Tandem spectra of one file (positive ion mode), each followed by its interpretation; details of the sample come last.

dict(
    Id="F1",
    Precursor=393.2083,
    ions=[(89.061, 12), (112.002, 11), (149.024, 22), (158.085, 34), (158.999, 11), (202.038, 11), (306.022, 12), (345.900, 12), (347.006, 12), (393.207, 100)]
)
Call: Fragments with one fitting formula: 112.002 C4H2NO3+, 89.061 C4H9O2+. Commonly read as 89.061 (polyethylene glycol unit), though other structures fit. tR 557 s.

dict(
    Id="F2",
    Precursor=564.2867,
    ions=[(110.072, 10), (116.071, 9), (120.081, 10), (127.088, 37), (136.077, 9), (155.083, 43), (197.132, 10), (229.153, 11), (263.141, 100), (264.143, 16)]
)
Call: C30H38N5O6+; most likely C30H37N5O6 as [M+H]+. No structure assigned. Class: Polypeptides. A better scan would help confirm this. Estimated probability 0.91. tR 243 s.
Peaks:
  m/z 110.072 C5H8N3+
  m/z 116.071 C5H10NO2+
  m/z 120.081 C8H10N+
  m/z 127.088 C6H11N2O+
  m/z 136.077 C8H10NO+
  m/z 155.083 C7H11N2O2+
  m/z 197.132 C15H17+
  m/z 229.153 C11H21N2O3+
Ranked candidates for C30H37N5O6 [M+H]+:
  NCC(=O)N1CCCC1C(=O)NC(Cc1ccccc1)C(=O)N1CCCC1C(=O)NC(Cc1ccccc1)C(=O)O (in silico): 0.19
  other: 0.81

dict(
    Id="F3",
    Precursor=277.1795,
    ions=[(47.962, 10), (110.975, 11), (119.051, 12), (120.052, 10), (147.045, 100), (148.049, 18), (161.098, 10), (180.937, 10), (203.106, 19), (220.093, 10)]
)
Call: Best ion formula, uncertain: C17H25O3+. Estimated probability 0.84. tR 385 s.
Peaks:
  m/z 147.045 C9H7O2+
  m/z 161.098 C11H13O+
  m/z 203.106 C13H15O2+ (loss of C4H10O)

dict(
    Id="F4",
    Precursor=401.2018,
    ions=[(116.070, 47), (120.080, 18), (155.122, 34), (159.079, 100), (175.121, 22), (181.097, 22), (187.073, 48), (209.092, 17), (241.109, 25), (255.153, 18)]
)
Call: C17H29N4O7+; most likely C17H28N4O7 as [M+H]+. No structure assigned. A better scan would help confirm this. Estimated probability 0.92. tR 141 s.
Peaks:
  m/z 116.070 C5H10NO2+
  m/z 120.080 C8H10N+
  m/z 181.097 C9H13N2O2+
  m/z 209.092 C10H13N2O3+
  m/z 255.153 C9H23N2O6+

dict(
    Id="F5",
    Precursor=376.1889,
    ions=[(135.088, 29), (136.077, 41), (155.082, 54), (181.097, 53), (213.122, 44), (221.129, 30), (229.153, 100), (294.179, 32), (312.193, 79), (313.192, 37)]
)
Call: C19H26N3O5+; most likely C19H25N3O5 as [M+H]+. No structure assigned. A better scan would help confirm this. Estimated probability 0.74. tR 141 s.
Peaks:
  m/z 136.077 C8H10NO+
  m/z 155.082 C7H11N2O2+
  m/z 181.097 C9H13N2O2+
  m/z 213.122 C10H17N2O3+
  m/z 221.129 C12H17N2O2+
  m/z 229.153 C11H21N2O3+
  m/z 294.179 C15H24N3O3+ (loss of C4H2O2)
Ranked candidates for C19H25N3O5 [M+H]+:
  Pro-Tyr-Pro, O=C(NC(Cc1ccc(O)cc1)C(=O)N1CCCC1C(=O)O)C1CCCN1: 0.23
  Tyr-Pro-Pro, NC(Cc1ccc(O)cc1)C(=O)N1CCCC1C(=O)N1CCCC1C(=O)O: 0.03
  other: 0.74

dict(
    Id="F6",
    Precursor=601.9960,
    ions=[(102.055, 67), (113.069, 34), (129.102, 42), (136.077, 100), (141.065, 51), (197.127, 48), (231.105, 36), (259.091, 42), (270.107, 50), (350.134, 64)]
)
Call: Fragments with one fitting formula: 102.055 C4H8NO2+. tR 283 s.

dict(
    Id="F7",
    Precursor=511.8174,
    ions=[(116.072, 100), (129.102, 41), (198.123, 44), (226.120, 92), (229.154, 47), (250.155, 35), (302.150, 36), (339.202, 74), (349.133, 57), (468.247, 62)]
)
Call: Fragments with one fitting formula: 116.072 C5H10NO2+. tR 227 s.

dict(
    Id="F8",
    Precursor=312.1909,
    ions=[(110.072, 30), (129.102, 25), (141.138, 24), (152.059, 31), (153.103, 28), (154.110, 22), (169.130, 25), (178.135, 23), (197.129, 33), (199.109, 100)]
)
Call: Fragments with one fitting formula: 141.138 C8H17N2+. tR 143 s.

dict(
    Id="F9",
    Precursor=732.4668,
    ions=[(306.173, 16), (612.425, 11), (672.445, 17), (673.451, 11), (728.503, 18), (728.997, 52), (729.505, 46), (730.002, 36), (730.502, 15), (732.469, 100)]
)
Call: Mass differences fit C2H4O2 to 672.445. tR 559 s.

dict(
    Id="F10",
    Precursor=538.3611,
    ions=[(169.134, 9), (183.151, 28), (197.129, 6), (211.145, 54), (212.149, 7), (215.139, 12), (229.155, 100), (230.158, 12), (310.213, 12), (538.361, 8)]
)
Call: C27H48N5O6+; most likely C27H47N5O6 as [M+H]+. No structure assigned. A better scan would help confirm this. Estimated probability 0.90. tR 227 s.
Peaks:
  m/z 169.134 C9H17N2O+
  m/z 183.151 C10H19N2O+
  m/z 197.129 C10H17N2O2+
  m/z 211.145 C11H19N2O2+
  m/z 215.139 C10H19N2O3+
  m/z 229.155 C11H21N2O3+
  m/z 310.213 C16H28N3O3+
  m/z 538.361 precursor

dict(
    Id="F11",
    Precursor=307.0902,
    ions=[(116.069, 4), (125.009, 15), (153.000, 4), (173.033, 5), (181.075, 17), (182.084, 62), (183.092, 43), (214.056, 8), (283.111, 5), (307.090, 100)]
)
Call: Fragments with one fitting formula: 116.069 C5H10NO2+. tR 271 s.

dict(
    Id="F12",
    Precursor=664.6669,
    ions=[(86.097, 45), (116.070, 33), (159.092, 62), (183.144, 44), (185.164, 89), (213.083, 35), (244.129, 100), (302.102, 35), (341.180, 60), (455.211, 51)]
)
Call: Fragments with one fitting formula: 116.070 C5H10NO2+, 86.097 C5H12N+. Commonly read as 86.097 (leucine or isoleucine immonium), though other structures fit. tR 259 s.

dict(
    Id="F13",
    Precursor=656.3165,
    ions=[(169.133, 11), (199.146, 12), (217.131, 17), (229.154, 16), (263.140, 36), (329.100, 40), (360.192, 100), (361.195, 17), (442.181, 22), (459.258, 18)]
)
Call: Unknown. tR 231 s.

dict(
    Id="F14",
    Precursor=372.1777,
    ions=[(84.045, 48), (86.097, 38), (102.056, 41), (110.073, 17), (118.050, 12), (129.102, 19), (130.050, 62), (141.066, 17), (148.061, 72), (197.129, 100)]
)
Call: C16H26N3O7+; most likely C16H25N3O7 as [M+H]+. No structure assigned. Estimated probability 0.88. tR 167 s.
Peaks:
  m/z 84.045 C4H6NO+
  m/z 86.097 C5H12N+
  m/z 102.056 C4H8NO2+
  m/z 118.050 C4H8NO3+
  m/z 129.102 C6H13N2O+
  m/z 130.050 C5H8NO3+
  m/z 141.066 C6H9N2O2+
  m/z 148.061 C5H10NO4+
  m/z 197.129 C10H17N2O2+
Ranked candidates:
  CC(C)CC(NC(=O)C1CCC(=O)N1)C(=O)NC(CCC(=O)O)C(=O)O as [M+H]+ (in silico): 0.15
  Glu-Leu-Glu, CC(C)CC(NC(=O)C(N)CCC(=O)O)C(=O)NC(CCC(=O)O)C(=O)O as [M+H-H2O]+: 0.10
  other: 0.75

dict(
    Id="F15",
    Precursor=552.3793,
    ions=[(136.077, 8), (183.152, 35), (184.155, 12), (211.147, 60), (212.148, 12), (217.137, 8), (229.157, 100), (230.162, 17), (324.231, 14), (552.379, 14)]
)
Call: C28H50N5O6+; most likely C28H49N5O6 as [M+H]+. No structure assigned. Estimated probability 0.88. tR 242 s.
Peaks:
  m/z 136.077 C8H10NO+
  m/z 324.231 C17H30N3O3+
  m/z 552.379 precursor
Ranked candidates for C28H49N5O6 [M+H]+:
  CC(C)CC(N)C(=O)N1CCCC1C(=O)NC(CC(C)C)C(=O)N1CCCC1C(=O)NC(CC(C)C)C(=O)O: 0.11
  CCC(C)C(N)C(=O)N1CCCC1C(=O)NC(C(=O)N1CCCC1C(=O)NC(C(=O)O)C(C)CC)C(C)CC (in silico): 0.04
  other: 0.85

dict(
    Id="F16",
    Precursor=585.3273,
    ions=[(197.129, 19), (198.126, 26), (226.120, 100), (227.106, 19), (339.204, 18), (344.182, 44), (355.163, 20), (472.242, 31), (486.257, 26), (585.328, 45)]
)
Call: C26H45N6O9+; most likely C26H44N6O9 as [M+H]+. No structure assigned. Class: Carboxylic acids and derivatives. A better scan would help confirm this. Estimated probability 0.91. tR 178 s.
Peaks:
  m/z 197.129 C10H17N2O2+
  m/z 355.163 C15H23N4O6+
  m/z 486.257 C21H36N5O8+ (loss of C5H9NO)
  m/z 585.328 precursor

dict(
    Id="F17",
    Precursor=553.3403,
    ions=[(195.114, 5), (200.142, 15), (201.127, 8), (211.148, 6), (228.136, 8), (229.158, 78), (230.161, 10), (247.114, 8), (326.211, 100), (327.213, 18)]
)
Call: Tentatively CCC(C)C(NC(=O)C(N)CC(N)=O)C(=O)N1CCCC1C(=O)N1CCCC1C(=O)NC(CC(C)C)C(=O)O or a related isomer (C26H44N6O7, [M+H]+). Class: Polypeptides. A better scan would help confirm this. Estimated probability 0.52. tR 213 s.
Peaks:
  m/z 195.114 C10H15N2O2+
  m/z 201.127 C14H17O+
  m/z 211.148 C16H19+
  m/z 228.136 C10H18N3O3+
  m/z 229.158 C16H21O+
Ranked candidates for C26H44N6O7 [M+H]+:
  CCC(C)C(NC(=O)C(N)CC(N)=O)C(=O)N1CCCC1C(=O)N1CCCC1C(=O)NC(CC(C)C)C(=O)O: 0.28
  CCC(C)C(NC(=O)C1CCCN1C(=O)C1CCCN1C(=O)C(NC(=O)C(N)CC(N)=O)C(C)CC)C(=O)O (in silico): 0.08
  other: 0.64

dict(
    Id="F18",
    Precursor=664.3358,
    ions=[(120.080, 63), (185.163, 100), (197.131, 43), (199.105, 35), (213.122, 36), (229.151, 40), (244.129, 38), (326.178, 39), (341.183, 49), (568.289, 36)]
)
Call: Unassigned. tR 267 s.

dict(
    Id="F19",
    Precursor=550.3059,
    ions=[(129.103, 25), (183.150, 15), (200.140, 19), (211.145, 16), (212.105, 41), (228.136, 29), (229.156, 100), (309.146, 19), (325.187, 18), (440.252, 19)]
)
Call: Not annotated. tR 201 s.

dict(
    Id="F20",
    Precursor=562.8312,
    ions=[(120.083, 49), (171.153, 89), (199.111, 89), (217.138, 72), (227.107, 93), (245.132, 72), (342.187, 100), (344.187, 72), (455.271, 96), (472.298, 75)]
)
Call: Not annotated. tR 245 s.

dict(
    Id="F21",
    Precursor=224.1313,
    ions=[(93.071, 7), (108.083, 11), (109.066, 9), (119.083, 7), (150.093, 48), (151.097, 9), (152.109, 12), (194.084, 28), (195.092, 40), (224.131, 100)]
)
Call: Fragments with one fitting formula: 93.071 C7H9+. tR 244 s.

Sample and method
Source given for the study: environmental samples
Mass spectrometer: maXis
Preparation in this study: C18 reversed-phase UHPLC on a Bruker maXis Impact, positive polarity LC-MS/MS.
Material: bacterial isolate
Setting: cave
Dataset: Cave Bacteria Metabolic Profiling
Repository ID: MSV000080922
